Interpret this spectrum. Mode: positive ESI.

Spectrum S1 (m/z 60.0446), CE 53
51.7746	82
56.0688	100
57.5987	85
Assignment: Tentative composition C2H6NO+. Possibly formed in the source. Some main peaks are unassigned, so the spectrum may be mixed. RT 30.6 min.

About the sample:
Species: Rattus norvegicus
Instrument: Thermo Q Exactive Orbitrap
Study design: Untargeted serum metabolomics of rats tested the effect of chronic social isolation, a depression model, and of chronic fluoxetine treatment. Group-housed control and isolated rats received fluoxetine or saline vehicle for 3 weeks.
Run details: time: 3 weeks treatment; dose: 15 mg/kg/day; material: serum; treatment: fluoxetine; health: control (group housed)
Dataset: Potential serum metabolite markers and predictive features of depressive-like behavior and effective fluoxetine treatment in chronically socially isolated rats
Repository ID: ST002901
